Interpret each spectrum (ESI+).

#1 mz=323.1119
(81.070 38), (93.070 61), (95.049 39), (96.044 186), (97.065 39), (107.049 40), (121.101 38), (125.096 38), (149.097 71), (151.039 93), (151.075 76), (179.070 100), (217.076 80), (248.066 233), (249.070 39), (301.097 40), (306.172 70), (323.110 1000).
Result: Small ions: 149.097 C10H13O+, 121.101 C9H13+, 93.070 C7H9+, 81.070 C6H9+. No confident formula. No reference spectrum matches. RT = 139 s

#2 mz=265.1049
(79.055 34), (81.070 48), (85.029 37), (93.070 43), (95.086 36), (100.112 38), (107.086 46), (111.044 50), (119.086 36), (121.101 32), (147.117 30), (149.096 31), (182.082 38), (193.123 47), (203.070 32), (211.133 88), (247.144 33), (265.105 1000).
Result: Small ions: 121.101 C9H13+, 119.086 C9H11+, 107.086 C8H11+, 100.112 C6H14N+, 95.086 C7H11+, 93.070 C7H9+, 85.029 C4H5O2+, 81.070 C6H9+, 79.055 C6H7+. No confident formula. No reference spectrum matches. RT = 146 s

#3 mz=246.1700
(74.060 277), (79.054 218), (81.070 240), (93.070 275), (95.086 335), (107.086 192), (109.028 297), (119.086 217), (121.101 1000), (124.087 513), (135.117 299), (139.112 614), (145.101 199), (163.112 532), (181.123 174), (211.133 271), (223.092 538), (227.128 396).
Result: Ion formula probably C12H24NO4+. (p = 0.76). RT = 142 s.
Peaks:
  79.054: C6H7+
  81.070: C6H9+
  93.070: C7H9+
  95.086: C7H11+
  107.086: C8H11+
  109.028: C6H5O2+
  119.086: C9H11+
  121.101: C9H13+
  135.117: C10H15+
  139.112: C9H15O+
  145.101: C11H13+
  163.112: C11H15O+ (loss of CH9NO3)
  181.123: C11H17O2+ (loss of CH7NO2)
  211.133: C12H19O3+ (loss of H2O + NH3)

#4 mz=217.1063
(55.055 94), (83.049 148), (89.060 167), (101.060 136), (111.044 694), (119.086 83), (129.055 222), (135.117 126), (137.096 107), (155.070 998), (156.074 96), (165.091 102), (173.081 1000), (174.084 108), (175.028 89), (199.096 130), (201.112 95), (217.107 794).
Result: [M+H]+ of C10H16O5; a weak lead is Lactone G (AA-DEG), O=C1CCCCC(=O)OCCOCCO1 or something close to it. (p = 0.60). RT = 141 s.
Peaks:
  55.055: C4H7+
  83.049: C5H7O+
  89.060: C4H9O2+
  101.060: C5H9O2+
  111.044: C6H7O2+
  119.086: C9H11+ (loss of CH6O5)
  129.055: C6H9O3+ (loss of C4H8O2)
  137.096: C9H13O+ (loss of CH4O4)
  155.070: C8H11O3+ (loss of C2H6O2)
  173.081: C8H13O4+ (loss of C2H4O)
  199.096: C10H15O4+ (loss of H2O)
  217.107: precursor
Candidates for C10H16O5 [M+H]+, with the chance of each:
  0.48 Lactone G (AA-DEG), O=C1CCCCC(=O)OCCOCCO1
  0.52 not listed

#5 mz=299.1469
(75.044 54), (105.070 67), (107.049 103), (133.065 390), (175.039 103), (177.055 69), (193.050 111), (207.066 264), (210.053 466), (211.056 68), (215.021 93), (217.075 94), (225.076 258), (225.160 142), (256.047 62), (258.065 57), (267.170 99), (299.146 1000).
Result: Small ions: 105.070 C8H9+, 75.044 C3H7O2+. No confident formula. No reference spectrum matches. RT = 141 s

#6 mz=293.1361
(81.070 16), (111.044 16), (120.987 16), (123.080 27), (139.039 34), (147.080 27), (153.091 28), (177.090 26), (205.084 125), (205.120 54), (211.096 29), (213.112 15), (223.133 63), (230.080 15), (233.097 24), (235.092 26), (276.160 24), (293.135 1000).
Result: Ion formula probably C14H22NaO5+. (p = 0.82). RT = 135 s.
Peaks:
  81.070: C6H9+
  111.044: C6H7O2+
  123.080: C8H11O+
  139.039: C7H7O3+
  147.080: C10H11O+
  153.091: C9H13O2+
  177.090: C11H13O2+
  205.084: C10H14NaO3+ (loss of C4H8O2)
  205.120: C11H18NaO2+ (loss of C3H4O3)
  211.096: C11H15O4+ (loss of C3H7NaO)
  213.112: C11H17O4+ (loss of C3H5NaO)
  223.133: C13H19O3+ (loss of CH3NaO2)
  293.135: precursor

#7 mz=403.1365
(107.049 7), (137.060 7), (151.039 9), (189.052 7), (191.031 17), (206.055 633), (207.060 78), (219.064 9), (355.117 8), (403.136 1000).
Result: [M+Na]+ of C19H24O8; best candidate, uncertain: COc1cc(C(O)C(CO)Oc2c(OC)cc(CO)cc2OC)ccc1O. (p = 0.57). RT = 143 s.
Peaks:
  206.055: C9H11NaO4+•
  403.136: precursor
Candidates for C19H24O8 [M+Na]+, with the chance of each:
  0.57 COc1cc(C(O)C(CO)Oc2c(OC)cc(CO)cc2OC)ccc1O
  0.43 not listed

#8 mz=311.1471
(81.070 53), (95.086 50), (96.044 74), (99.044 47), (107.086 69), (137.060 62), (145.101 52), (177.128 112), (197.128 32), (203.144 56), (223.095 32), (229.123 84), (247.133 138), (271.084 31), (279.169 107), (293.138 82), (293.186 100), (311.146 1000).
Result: Mass differences fit H2O to 293.138. Small ions: 145.101 C11H13+, 107.086 C8H11+, 95.086 C7H11+, 81.070 C6H9+. No confident formula. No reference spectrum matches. RT = 141 s

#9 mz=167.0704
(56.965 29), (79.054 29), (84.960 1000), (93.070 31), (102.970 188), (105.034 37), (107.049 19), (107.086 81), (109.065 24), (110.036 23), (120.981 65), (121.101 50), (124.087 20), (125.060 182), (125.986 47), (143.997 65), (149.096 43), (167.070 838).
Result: The ion is C9H11O3+. Some main peaks are unassigned, so the spectrum may be mixed. RT = 140 s

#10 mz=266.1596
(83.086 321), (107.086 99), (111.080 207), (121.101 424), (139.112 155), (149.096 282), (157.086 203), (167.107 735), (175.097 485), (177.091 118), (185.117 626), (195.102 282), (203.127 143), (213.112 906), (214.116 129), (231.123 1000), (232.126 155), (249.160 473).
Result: [M+NH4]+ of C11H20O6; a weak lead is 2,3-dihydroxyundecanedioic acid, O=C(O)CCCCCCCC(O)C(O)C(=O)O or something close to it. (p = 0.50). RT = 134 s.
Peaks:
  83.086: C6H11+
  107.086: C8H11+
  111.080: C7H11O+
  121.101: C9H13+
  139.112: C9H15O+
  149.096: C10H13O+
  157.086: C8H13O3+
  167.107: C10H15O2+ (loss of CH9NO4)
  175.097: C8H15O4+ (loss of C3H9NO2)
  177.091: C11H13O2+ (loss of H11NO4)
  185.117: C10H17O3+ (loss of CH7NO3)
  195.102: C11H15O3+ (loss of H9NO3)
  203.127: C10H19O4+ (loss of CH5NO2)
  213.112: C11H17O4+ (loss of 2 H2O + NH3)
  231.123: C11H19O5+ (loss of H2O + NH3)
Candidates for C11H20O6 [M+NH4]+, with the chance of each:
  0.24 2,3-dihydroxyundecanedioic acid, O=C(O)CCCCCCCC(O)C(O)C(=O)O
  0.76 not listed

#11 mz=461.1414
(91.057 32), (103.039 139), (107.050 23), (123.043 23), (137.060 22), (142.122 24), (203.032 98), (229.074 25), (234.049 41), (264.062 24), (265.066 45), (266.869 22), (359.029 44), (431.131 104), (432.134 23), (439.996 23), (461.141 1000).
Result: Ion C21H26NaO10+, likely [M+Na]+ of C21H26O10; structure open. This scan alone may not settle the call. (p = 0.70). RT = 133 s.
Peaks:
  103.039: C4H7O3+
  107.050: C7H7O+
  123.043: C7H7O2+
  137.060: C8H9O2+
  203.032: C9H8NaO4+
  234.049: C10H11NaO5+•
  431.131: C20H24NaO9+ (loss of CH2O)
  461.141: precursor
Candidates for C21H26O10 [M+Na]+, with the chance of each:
  0.17 COc1cc(C(=O)C(CO)Oc2c(OC)cc(C(O)C(O)CO)cc2OC)ccc1O (in silico)
  0.83 not listed

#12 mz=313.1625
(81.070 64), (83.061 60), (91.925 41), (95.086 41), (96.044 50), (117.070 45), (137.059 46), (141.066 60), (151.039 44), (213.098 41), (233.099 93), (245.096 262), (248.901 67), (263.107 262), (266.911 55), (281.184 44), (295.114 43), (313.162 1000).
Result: Small ions: 141.066 C6H9N2O2+, 117.070 C9H9+, 95.086 C7H11+, 83.061 C4H7N2+, 81.070 C6H9+. No confident formula. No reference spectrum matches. RT = 133 s

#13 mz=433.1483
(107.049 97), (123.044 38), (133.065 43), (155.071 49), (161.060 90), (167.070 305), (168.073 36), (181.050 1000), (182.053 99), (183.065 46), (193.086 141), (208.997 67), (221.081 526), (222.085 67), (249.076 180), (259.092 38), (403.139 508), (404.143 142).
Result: Ion C22H25O9+, likely [M+H]+ of C22H24O9; structure open. (p = 0.86). RT = 138 s.
Peaks:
  107.049: C7H7O+
  133.065: C9H9O+
  155.071: C8H11O3+
  161.060: C10H9O2+
  167.070: C9H11O3+
  181.050: C9H9O4+
  183.065: C9H11O4+
  193.086: C11H13O3+
  221.081: C12H13O4+
  249.076: C13H13O5+
  403.139: C21H23O8+ (loss of CH2O)
Candidates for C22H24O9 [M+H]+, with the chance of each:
  0.18 C=C(C(=O)c1cc(OC)c(O)c(OC)c1)C(CO)C(=O)c1cc(OC)c(O)c(OC)c1
  0.09 COc1cc(C2OC(=O)C3C(c4cc(OC)c(O)c(OC)c4)OCC23)cc(OC)c1O (in silico)
  0.73 not listed

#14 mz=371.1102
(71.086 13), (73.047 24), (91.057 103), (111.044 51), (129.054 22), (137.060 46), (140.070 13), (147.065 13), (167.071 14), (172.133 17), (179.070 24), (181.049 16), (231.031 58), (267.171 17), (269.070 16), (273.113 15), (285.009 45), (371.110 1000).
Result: Ion formula probably C18H20NaO7+. This scan alone may not settle the call. RT = 145 s

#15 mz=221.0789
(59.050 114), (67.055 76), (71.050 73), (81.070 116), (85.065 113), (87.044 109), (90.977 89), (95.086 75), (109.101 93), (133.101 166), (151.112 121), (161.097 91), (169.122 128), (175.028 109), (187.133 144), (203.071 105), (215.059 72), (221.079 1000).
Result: Ion C10H14NaO4+, likely [M+Na]+ of C10H14O4; structure open. This ion alone may not settle the call. (p = 0.72). RT = 144 s.
Peaks:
  59.050: C3H7O+
  67.055: C5H7+
  71.050: C4H7O+
  81.070: C6H9+
  85.065: C5H9O+
  87.044: C4H7O2+
  95.086: C7H11+
  109.101: C8H13+
  221.079: precursor

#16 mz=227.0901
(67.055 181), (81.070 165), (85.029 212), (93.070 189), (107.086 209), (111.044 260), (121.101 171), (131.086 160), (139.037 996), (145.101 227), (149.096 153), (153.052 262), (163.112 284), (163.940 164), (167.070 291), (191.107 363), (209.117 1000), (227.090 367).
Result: Ion formula probably C11H15O5+. This scan alone may not settle the call. RT = 133 s

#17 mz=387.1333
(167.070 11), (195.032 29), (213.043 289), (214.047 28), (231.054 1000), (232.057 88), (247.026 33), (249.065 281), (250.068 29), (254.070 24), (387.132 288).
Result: Ranked ion formulas (unconfirmed): C15H23N4O6S+ 0.09. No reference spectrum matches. RT = 138 s

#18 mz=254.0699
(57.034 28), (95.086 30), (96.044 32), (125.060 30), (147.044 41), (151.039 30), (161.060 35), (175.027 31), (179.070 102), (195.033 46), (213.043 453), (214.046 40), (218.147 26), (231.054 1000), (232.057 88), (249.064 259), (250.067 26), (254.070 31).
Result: Reads as metal adduct ion. (p = 0.73). RT = 136 s

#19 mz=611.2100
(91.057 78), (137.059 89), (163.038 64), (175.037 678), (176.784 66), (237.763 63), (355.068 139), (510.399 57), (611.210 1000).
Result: Ion C30H36NaO12+, likely [M+Na]+ of C30H36O12; structure open. This scan alone may not settle the call. (p = 0.90). RT = 139 s.
Peaks:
  137.059: C8H9O2+
  163.038: C9H7O3+
  175.037: C8H8NaO3+
  355.068: C15H15O10+
  611.210: precursor

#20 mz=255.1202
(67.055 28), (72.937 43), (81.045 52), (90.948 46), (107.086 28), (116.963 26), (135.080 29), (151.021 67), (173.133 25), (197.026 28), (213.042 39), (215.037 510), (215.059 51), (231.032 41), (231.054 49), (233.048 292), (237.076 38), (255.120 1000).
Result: Ion formula probably C11H20NaO5+. This ion alone may not settle the call. RT = 139 s

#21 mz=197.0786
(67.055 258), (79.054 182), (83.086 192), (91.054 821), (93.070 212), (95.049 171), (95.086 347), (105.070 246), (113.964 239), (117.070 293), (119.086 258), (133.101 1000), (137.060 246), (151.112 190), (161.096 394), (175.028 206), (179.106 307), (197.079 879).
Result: Ion formula probably C8H14NaO4+. This scan alone may not settle the call. RT = 136 s

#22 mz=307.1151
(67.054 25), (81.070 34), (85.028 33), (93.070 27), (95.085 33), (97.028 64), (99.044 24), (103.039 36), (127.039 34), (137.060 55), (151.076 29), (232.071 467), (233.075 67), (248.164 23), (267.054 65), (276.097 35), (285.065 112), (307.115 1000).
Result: Ion formula probably C14H20NaO6+. (p = 0.85). RT = 135 s.
Peaks:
  67.054: C5H7+
  81.070: C6H9+
  85.028: C4H5O2+
  93.070: C7H9+
  95.085: C7H11+
  97.028: C5H5O2+
  99.044: C5H7O2+
  103.039: C4H7O3+
  127.039: C6H7O3+
  137.060: C8H9O2+
  151.076: C9H11O2+
  232.071: C11H13NaO4+•
  307.115: precursor
Candidates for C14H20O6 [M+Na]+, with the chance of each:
  0.10 COc1cc(C=CCO)cc(OC)c1OC(CO)CO
  0.90 not listed

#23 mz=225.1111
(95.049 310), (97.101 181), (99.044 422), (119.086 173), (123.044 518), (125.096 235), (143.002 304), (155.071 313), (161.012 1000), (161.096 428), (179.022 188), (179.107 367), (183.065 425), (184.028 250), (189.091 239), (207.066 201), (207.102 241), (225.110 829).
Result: Mass differences fit H2O to 207.102, C3H6 to 183.065, CH2O2 to 179.107, CH2O2 + H2O to 161.096. Small ions: 155.071 C8H11O3+, 119.086 C9H11+, 97.101 C7H13+. No confident formula. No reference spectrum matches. RT = 137 s

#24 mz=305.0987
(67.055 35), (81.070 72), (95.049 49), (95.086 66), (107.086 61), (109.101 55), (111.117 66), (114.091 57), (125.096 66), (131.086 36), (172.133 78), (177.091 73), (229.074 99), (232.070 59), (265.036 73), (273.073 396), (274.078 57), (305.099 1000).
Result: Ion formula probably C14H18NaO6+. (p = 0.57). RT = 142 s.
Peaks:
  67.055: C5H7+
  81.070: C6H9+
  95.049: C6H7O+
  95.086: C7H11+
  107.086: C8H11+
  109.101: C8H13+
  111.117: C8H15+
  125.096: C8H13O+
  131.086: C10H11+
  177.091: C11H13O2+
  232.070: C11H13NaO4+•
  273.073: C13H14NaO5+ (loss of CH4O)
  305.099: precursor

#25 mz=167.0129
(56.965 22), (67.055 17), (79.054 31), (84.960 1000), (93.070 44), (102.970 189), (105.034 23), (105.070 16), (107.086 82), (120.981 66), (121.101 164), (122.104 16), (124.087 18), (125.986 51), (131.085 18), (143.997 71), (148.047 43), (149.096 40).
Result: Probably not a sample metabolite as such: calcium adduct ion, CaC5H7N2O2+. This scan alone may not settle the call. (p = 0.87). RT = 134 s

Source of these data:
Acquired on: Q Exactive
Preparation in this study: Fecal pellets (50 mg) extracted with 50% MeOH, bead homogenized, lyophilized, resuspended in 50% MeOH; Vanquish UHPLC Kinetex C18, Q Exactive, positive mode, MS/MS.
Sample: run type: medium control; material: bedding
Study: ONR RatStudy
Repository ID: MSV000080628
